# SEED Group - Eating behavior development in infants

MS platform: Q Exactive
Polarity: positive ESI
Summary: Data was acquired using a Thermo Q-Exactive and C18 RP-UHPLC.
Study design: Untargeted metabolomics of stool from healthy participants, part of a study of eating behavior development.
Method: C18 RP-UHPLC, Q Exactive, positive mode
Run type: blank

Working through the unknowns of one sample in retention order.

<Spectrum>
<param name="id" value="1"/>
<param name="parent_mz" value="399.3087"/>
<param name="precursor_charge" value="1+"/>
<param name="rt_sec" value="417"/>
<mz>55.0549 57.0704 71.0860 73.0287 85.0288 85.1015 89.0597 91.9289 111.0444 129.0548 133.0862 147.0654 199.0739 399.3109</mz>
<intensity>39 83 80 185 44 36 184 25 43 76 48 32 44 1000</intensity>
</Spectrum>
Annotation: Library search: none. No formula scored well. By mass alone: 147.0654 C6H11O4+, 133.0862 C6H13O3+, 129.0548 C6H9O3+, 111.0444 C6H7O2+, 89.0597 C4H9O2+, 85.1015 C6H13+, 85.0288 C4H5O2+, 73.0287 C3H5O2+, 71.0860 C5H11+. Possible markers: 133.0862 (polyethylene glycol unit), 89.0597 (polyethylene glycol unit).

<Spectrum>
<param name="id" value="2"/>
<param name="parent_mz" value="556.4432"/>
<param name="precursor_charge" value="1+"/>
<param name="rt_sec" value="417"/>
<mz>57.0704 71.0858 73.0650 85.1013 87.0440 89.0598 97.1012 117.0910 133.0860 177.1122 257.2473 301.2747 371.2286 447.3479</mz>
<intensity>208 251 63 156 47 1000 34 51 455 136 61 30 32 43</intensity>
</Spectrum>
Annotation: [M+NH4]+ of C28H58O9; probably Octaethylene glycol monododecyl ether, CCCCCCCCCCCCOCCOCCOCCOCCOCCOCCOCCOCCO or a near isomer. Class: Organooxygen compounds.
Peak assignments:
  257.2473 = C16H33O2+
  177.1122 = C8H17O4+
  133.0860 = C6H13O3+
  117.0910 = C6H13O2+
  89.0598 = C4H9O2+
  87.0440 = C4H7O2+
  85.1013 = C6H13+
  73.0650 = C4H9O+
  71.0858 = C5H11+
  57.0704 = C4H9+
Candidates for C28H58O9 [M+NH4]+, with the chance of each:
  Octaethylene glycol monododecyl ether, CCCCCCCCCCCCOCCOCCOCCOCCOCCOCCOCCOCCO (0.74)
  none of these (0.26)

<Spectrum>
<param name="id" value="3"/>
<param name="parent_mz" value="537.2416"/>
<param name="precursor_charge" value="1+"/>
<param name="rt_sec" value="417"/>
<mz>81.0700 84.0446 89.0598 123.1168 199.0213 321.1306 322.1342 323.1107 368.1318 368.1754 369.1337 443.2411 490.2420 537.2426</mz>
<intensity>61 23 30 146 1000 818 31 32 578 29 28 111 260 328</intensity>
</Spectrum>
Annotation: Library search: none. No formula scored well. By mass alone: 123.1168 C9H15+, 81.0700 C6H9+.

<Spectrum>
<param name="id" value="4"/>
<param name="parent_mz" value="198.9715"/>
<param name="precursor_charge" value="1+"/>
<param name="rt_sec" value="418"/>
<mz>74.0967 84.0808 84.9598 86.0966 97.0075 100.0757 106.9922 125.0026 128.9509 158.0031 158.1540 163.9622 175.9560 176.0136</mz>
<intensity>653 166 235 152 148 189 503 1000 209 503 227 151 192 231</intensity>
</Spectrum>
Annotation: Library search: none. No formula scored well.

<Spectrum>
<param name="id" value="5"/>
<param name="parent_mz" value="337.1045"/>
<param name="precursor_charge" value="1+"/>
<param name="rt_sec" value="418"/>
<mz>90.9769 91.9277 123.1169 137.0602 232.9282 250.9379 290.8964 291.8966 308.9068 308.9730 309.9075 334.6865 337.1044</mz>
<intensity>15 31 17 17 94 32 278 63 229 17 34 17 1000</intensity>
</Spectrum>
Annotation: Ion formula C18H18NaO5+; adduct and structure open. This ion alone may not settle the call.

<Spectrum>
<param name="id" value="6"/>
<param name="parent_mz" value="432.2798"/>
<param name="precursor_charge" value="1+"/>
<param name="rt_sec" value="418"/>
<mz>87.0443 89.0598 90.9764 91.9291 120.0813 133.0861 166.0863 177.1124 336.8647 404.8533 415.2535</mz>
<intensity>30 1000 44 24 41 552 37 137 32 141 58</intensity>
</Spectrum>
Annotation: Likely Nonaethylene glycol, OCCOCCOCCOCCOCCOCCOCCOCCOCCO (C18H38O10, [M+NH4]+). Class: Organooxygen compounds.
Peak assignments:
  415.2535 = C18H39O10+ (loss of NH3)
  177.1124 = C8H17O4+ (*CCOCCOCCOCCO)
  133.0861 = C6H13O3+ (*CCOCCOCCO)
  89.0598 = C4H9O2+ (*CCOCCO)
Candidates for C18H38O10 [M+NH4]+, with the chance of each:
  Nonaethylene glycol, OCCOCCOCCOCCOCCOCCOCCOCCOCCO (0.86)
  none of these (0.14)

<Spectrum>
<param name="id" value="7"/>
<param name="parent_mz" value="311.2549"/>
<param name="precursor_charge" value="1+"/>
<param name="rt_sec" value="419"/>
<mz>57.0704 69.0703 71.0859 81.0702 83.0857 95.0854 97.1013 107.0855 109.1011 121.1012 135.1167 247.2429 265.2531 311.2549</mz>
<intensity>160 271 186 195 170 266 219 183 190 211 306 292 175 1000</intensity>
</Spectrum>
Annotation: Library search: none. No formula scored well. By mass alone: 109.1011 C8H13+, 107.0855 C8H11+, 97.1013 C7H13+, 95.0854 C7H11+, 83.0857 C6H11+, 81.0702 C6H9+, 71.0859 C5H11+, 69.0703 C5H9+, 57.0704 C4H9+.

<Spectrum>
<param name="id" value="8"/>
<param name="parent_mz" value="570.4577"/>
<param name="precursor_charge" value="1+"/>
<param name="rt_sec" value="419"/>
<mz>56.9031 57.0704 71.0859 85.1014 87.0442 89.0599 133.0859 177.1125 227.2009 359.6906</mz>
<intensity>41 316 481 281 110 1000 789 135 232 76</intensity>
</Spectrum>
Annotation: Tentatively CCCCCCCCCCCCCOCCOCCOCCOCCOCCOCCOCCOCCO or a related isomer (C29H60O9, [M+NH4]+).
Peak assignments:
  227.2009 = C14H27O2+
  177.1125 = C8H17O4+
  133.0859 = C6H13O3+
  89.0599 = C4H9O2+
  87.0442 = C4H7O2+
  85.1014 = C6H13+
  71.0859 = C5H11+
  57.0704 = C4H9+
Candidates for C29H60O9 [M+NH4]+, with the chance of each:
  CCCCCCCCCCCCCOCCOCCOCCOCCOCCOCCOCCOCCO (0.33)
  CC(C)CCCCCCCCCCOCCOCCOCCOCCOCCOCCOCCOCCO (0.05)
  CCCCCCCCCCCC(C)OCCOCCOCCOCCOCCOCCOCCOCCO (0.04)
  none of these (0.58)

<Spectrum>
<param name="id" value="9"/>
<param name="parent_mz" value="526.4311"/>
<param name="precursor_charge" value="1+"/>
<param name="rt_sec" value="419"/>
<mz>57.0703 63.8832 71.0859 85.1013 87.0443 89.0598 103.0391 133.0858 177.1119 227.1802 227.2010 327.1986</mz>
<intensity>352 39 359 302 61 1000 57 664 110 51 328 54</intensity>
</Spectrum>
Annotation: Tentatively CCCCCCCCCCCCCOCCOCCOCCOCCOCCOCCOCCO or a related isomer (C27H56O8, [M+NH4]+). Class: Organooxygen compounds.
Peak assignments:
  227.2010 = C14H27O2+
  227.1802 = C17H23+
  103.0391 = C4H7O3+
  87.0443 = C4H7O2+
  85.1013 = C6H13+
  71.0859 = C5H11+
  57.0703 = C4H9+
Candidates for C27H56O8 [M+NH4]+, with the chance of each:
  CCCCCCCCCCCCCOCCOCCOCCOCCOCCOCCOCCO (0.59)
  CC(C)CCCCCCCCCCOCCOCCOCCOCCOCCOCCOCCO (0.04)
  none of these (0.37)

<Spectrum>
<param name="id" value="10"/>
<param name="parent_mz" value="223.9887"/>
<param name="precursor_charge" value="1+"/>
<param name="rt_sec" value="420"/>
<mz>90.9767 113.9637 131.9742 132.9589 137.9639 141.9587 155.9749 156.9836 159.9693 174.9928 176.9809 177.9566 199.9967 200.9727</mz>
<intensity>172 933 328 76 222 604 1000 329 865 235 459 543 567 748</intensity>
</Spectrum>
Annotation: Likely inorganic or metal-containing ion.

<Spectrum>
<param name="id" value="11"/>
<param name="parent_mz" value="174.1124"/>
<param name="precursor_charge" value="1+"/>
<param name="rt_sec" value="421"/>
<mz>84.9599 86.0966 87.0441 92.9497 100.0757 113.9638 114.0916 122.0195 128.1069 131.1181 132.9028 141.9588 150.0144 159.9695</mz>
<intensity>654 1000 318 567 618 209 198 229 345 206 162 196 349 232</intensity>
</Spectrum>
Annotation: C8H16NO3+; most likely C8H15NO3 as [M+H]+. No structure assigned.

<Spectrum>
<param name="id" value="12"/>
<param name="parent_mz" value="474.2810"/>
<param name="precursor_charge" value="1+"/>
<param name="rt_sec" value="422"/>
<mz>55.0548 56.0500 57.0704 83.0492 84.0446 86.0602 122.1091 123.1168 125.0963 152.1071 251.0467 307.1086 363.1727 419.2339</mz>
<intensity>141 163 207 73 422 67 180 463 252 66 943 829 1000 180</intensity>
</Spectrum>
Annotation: Ion formula C22H40N3O8+; adduct and structure open. This ion alone may not settle the call.

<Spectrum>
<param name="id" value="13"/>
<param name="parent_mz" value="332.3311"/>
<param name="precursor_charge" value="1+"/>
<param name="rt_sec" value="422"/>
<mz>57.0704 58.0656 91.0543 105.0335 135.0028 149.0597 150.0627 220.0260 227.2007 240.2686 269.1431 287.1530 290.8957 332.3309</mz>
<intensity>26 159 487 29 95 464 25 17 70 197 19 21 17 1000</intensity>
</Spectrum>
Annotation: Tentatively dodecyl-[(4-ethylphenyl)methyl]-dimethylazanium, CCCCCCCCCCCC[N+](C)(C)Cc1ccc(CC)cc1 or a related isomer (C23H42N, [M]+). Class: Benzene and substituted derivatives. A better scan would help confirm this.
Peak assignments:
  332.3309 = precursor
  240.2686 = C16H34N+ (loss of C7H8)
  91.0543 = C7H7+
  58.0656 = C3H8N+
  57.0704 = C4H9+
Candidates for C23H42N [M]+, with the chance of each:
  dodecyl-[(4-ethylphenyl)methyl]-dimethylazanium, CCCCCCCCCCCC[N+](C)(C)Cc1ccc(CC)cc1 (0.67)
  none of these (0.33)

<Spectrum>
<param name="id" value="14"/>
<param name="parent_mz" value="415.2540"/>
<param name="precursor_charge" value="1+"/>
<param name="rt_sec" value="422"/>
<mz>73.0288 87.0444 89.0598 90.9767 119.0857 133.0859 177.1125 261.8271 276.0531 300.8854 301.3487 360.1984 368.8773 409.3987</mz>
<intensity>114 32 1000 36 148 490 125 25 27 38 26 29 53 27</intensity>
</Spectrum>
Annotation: Likely Nonaethylene glycol, OCCOCCOCCOCCOCCOCCOCCOCCOCCO (C18H38O10, [M+H]+). Class: Organooxygen compounds.
Peak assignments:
  177.1125 = C8H17O4+ (*CCOCCOCCOCCO)
  133.0859 = C6H13O3+ (*CCOCCOCCO)
  119.0857 = C9H11+
  89.0598 = C4H9O2+ (*CCOCCO)
  73.0288 = C3H5O2+
Candidates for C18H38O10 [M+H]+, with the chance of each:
  Nonaethylene glycol, OCCOCCOCCOCCOCCOCCOCCOCCOCCO (0.88)
  none of these (0.12)

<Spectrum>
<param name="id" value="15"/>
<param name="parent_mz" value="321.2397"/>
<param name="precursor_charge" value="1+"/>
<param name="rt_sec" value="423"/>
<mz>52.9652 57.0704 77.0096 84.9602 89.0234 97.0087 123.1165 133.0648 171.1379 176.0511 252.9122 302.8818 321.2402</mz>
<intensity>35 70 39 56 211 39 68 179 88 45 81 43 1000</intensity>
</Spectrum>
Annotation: Ion formula C18H34NaO3+; adduct and structure open. This ion alone may not settle the call.

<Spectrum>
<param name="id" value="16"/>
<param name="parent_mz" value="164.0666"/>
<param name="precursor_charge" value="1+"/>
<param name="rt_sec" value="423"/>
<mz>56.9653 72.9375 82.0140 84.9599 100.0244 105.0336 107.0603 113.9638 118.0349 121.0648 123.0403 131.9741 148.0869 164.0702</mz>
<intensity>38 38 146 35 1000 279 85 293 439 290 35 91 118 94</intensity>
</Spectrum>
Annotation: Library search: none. No formula scored well.

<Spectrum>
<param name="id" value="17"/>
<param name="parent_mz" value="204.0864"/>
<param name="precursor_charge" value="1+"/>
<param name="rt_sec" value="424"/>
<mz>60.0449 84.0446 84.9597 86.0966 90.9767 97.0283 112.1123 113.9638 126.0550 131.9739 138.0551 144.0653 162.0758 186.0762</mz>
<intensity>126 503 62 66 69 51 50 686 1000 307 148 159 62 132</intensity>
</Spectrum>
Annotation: Tentatively N-acetylglucosamine, CC(=O)NC1C(O)OC(CO)C(O)C1O or a related isomer (C8H15NO6, [M+H-H2O]+). Class: Organooxygen compounds.
Peak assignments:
  186.0762 = C8H12NO4+ (loss of H2O)
  162.0758 = C6H12NO4+ (loss of C2H2O)
  144.0653 = C6H10NO3+ (loss of C2H4O2)
  138.0551 = C7H8NO2+ (loss of CH6O3)
  126.0550 = C6H8NO2+ (loss of C2H6O3)
  97.0283 = C5H5O2+ (loss of C3H9NO3)
  86.0966 = C5H12N+ (loss of C3H2O5)
  84.0446 = C4H6NO+ (loss of C4H8O4)
  60.0449 = C2H6NO+ (loss of C6H8O4)
Candidates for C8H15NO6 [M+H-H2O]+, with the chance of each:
  N-acetylglucosamine, CC(=O)NC1C(O)OC(CO)C(O)C1O (0.37)
  N-Acetyl-D-Mannosamine, CC(=O)NC(C=O)C(O)C(O)C(O)CO (0.05)
  none of these (0.58)

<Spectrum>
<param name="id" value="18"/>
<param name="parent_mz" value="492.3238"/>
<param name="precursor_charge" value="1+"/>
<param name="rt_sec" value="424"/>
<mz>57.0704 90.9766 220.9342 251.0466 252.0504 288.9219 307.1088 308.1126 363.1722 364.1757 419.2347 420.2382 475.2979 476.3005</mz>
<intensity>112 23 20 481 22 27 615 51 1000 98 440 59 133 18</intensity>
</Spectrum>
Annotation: [M+NH4]+ of C28H43O4P; best candidate, uncertain: bis(2,4-ditert-butylphenyl) hydrogen phosphate, CC(C)(C)c1ccc(OP(=O)(O)Oc2ccc(C(C)(C)C)cc2C(C)(C)C)c(C(C)(C)C)c1. Class: Organic phosphoric acids and derivatives.
Peak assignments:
  475.2979 = C28H44O4P+ (loss of NH3)
  419.2347 = C24H36O4P+ (loss of C4H11N)
  363.1722 = C20H28O4P+ (loss of C8H19N)
  307.1088 = C16H20O4P+ (loss of C12H27N)
  251.0466 = C12H12O4P+
  57.0704 = C4H9+
Candidates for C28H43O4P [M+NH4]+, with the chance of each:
  bis(2,4-ditert-butylphenyl) hydrogen phosphate, CC(C)(C)c1ccc(OP(=O)(O)Oc2ccc(C(C)(C)C)cc2C(C)(C)C)c(C(C)(C)C)c1 (0.64)
  bis(2,6-ditert-butylphenyl) hydrogen phosphate, CC(C)(C)c1cccc(C(C)(C)C)c1OP(=O)(O)Oc1c(C(C)(C)C)cccc1C(C)(C)C (0.04)
  bis(3,5-ditert-butylphenyl) hydrogen phosphate, CC(C)(C)c1cc(OP(=O)(O)Oc2cc(C(C)(C)C)cc(C(C)(C)C)c2)cc(C(C)(C)C)c1 (0.03)
  none of these (0.29)

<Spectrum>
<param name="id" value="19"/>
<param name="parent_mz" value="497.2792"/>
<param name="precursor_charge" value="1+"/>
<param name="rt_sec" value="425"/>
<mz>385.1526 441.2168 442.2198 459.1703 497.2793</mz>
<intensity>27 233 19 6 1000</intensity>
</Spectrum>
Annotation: [M+Na]+ of C28H43O4P; best candidate, uncertain: bis(2,4-ditert-butylphenyl) hydrogen phosphate, CC(C)(C)c1ccc(OP(=O)(O)Oc2ccc(C(C)(C)C)cc2C(C)(C)C)c(C(C)(C)C)c1. Class: Organic phosphoric acids and derivatives. This ion alone may not settle the call.
Peak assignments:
  497.2793 = precursor
  441.2168 = C24H35NaO4P+ (loss of C4H8)

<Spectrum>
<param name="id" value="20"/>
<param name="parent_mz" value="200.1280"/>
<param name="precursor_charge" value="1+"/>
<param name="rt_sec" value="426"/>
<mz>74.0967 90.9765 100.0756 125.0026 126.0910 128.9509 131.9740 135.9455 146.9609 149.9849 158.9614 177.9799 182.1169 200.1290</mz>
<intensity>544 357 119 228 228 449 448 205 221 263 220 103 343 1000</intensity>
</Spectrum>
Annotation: Ion formula C10H18NO3+; adduct and structure open.

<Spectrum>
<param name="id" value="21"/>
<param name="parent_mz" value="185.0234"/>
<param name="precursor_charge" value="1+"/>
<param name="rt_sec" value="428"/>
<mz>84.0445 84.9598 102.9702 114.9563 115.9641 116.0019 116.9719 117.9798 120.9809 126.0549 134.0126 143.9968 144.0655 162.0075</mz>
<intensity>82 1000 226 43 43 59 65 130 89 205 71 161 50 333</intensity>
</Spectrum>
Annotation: Reads as calcium adduct ion (CaC5H9N2O3+).

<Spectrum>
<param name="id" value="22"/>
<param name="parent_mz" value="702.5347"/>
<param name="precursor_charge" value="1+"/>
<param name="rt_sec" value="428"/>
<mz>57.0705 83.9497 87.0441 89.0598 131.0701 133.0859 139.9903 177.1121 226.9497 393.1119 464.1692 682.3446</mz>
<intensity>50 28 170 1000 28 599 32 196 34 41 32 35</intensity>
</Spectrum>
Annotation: Ion formula probably C35H76NO12+.
Peak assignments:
  177.1121 = C8H17O4+
  133.0859 = C6H13O3+
  89.0598 = C4H9O2+
  87.0441 = C4H7O2+
  57.0705 = C4H9+
Candidates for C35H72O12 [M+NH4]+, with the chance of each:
  CCCCCCCCCCCCCOCCOCCOCCOCCOCCOCCOCCOCCOCCOCCOCCO (0.41)
  none of these (0.59)

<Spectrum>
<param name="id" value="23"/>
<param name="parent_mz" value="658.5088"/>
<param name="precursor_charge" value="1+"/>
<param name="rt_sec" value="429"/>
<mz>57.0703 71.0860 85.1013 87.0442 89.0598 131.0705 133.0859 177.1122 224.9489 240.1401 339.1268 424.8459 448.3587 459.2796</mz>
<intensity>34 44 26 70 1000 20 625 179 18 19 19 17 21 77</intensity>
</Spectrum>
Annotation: C33H72NO11+; most likely C33H68O11 as [M+NH4]+. No structure assigned. Class: Organooxygen compounds.
Peak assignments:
  459.2796 = C20H43O11+ (loss of C13H29N)
  177.1122 = C8H17O4+
  133.0859 = C6H13O3+
  89.0598 = C4H9O2+
  87.0442 = C4H7O2+
  71.0860 = C5H11+
Candidates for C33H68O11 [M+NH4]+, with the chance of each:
  C13-Alcohol-10-ethoxylate, CCCCCCCCCCCCCOCCOCCOCCOCCOCCOCCOCCOCCOCCOCCO (0.23)
  CCCCCCCCCCCC(C)OCCOCCOCCOCCOCCOCCOCCOCCOCCOCCO (0.20)
  CC(C)CCCCCCCCCCOCCOCCOCCOCCOCCOCCOCCOCCOCCOCCO (0.05)
  none of these (0.52)

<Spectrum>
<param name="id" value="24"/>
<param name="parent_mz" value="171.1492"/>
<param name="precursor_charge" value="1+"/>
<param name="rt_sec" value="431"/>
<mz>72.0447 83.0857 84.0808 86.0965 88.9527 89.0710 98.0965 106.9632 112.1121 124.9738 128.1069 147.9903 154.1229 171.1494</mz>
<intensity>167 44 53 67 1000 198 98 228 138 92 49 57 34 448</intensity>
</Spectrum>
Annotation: Ion formula probably C9H19N2O+. Some main peaks are unassigned, so the spectrum may be mixed.

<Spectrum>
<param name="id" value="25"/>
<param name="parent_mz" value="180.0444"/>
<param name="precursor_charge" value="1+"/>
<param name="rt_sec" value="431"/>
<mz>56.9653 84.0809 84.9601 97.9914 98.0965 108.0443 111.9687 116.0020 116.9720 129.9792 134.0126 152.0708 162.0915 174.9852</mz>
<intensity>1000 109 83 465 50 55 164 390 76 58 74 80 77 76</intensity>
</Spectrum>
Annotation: Reads as calcium adduct ion (CaC6H10N3O+).

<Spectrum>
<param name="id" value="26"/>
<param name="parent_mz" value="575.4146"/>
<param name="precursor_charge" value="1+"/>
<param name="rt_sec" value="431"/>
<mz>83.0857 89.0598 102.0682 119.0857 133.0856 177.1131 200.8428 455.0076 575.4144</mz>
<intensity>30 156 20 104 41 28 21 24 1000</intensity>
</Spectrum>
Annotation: Ion formula probably C29H60NaO9+. This ion alone may not settle the call.
Peak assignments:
  575.4144 = precursor
  177.1131 = C8H17O4+
  133.0856 = C6H13O3+
  119.0857 = C9H11+
  89.0598 = C4H9O2+
  83.0857 = C6H11+

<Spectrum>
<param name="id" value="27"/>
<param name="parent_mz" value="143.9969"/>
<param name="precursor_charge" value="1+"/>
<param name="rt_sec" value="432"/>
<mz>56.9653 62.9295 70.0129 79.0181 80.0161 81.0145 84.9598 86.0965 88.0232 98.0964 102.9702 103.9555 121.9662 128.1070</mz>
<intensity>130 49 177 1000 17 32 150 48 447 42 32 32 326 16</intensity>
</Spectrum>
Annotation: Likely inorganic or metal-containing ion. A better scan would help confirm this.

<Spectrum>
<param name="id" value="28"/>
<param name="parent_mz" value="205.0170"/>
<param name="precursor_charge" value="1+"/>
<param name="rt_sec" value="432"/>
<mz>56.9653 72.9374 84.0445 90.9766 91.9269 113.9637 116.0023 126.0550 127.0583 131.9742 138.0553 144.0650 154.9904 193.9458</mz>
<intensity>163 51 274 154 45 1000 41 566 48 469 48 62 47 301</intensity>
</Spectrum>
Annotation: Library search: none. No formula scored well.

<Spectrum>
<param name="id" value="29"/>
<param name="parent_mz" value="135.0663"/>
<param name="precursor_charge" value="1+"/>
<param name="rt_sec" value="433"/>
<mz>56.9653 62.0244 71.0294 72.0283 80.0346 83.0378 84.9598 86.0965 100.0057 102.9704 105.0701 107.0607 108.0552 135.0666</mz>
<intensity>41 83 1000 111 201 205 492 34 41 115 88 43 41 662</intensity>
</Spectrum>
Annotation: Ion formula probably C6H7N4+.
